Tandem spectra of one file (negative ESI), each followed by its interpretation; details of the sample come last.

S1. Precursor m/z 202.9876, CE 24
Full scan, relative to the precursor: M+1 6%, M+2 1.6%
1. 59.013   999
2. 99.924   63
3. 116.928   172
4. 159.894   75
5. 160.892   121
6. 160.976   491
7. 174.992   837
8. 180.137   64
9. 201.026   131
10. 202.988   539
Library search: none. Formula: undetermined. Losses from the precursor: CO to 174.992, C2H2O to 160.976. Eluted at 3.9 min.

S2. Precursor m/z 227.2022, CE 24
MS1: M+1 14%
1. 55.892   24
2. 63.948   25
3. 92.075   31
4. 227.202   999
Ion formula probably C14H27O2-. Eluted at 3.9 min.

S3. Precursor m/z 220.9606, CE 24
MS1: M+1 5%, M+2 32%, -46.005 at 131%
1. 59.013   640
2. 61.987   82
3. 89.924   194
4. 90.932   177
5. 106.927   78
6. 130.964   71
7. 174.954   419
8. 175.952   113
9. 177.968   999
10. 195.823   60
Likely inorganic or metal-containing ion. Eluted at 3.9 min.

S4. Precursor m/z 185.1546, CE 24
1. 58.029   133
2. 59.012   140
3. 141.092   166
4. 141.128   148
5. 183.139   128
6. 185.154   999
Likely formula C11H22O2 ([M-H]-, ion C11H21O2-). The spectrum may be mixed. Eluted at 3.9 min.

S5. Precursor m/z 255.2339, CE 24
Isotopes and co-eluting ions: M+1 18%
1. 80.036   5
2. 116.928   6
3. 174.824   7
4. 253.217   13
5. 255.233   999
Ion formula probably C16H31O2-. Eluted at 3.9 min.

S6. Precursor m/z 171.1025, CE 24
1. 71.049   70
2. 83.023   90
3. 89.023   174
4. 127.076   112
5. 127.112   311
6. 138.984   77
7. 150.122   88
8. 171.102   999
Ion formula probably C9H15O3-. A better scan would help confirm this. The spectrum may be mixed. Eluted at 3.9 min.

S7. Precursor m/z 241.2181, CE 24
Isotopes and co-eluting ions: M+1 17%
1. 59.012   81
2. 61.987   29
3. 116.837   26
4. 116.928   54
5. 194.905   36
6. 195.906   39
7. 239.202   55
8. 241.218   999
Ion formula probably C15H29O2-. A better scan would help confirm this. Eluted at 3.9 min.

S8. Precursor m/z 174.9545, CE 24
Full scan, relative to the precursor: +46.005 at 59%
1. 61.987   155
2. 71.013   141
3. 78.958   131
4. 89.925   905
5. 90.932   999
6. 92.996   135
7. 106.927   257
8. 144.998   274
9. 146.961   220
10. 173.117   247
Likely inorganic or metal-containing ion. Eluted at 3.8 min.

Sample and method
Species: Homo sapiens
Mass spectrometer: Thermo Q Exactive Orbitrap
Preparation in this study: Cells extracted with cold methanol (2e6 cells/mL), 30 min at -20C, clarified by centrifugation. Reversed-phase UPLC HSS T3, Q Exactive Orbitrap, top10 DDA, positive and negative modes; LipidSearch.
This injection: material: cultured cells; genotype: IFITM3 overexpression; strain: K562; chromatography: Reversed phase; ACQUITY UPLC HSS T3 (150 x 2.1mm,1.8um); group: K562 Oe-IFITM3
Study: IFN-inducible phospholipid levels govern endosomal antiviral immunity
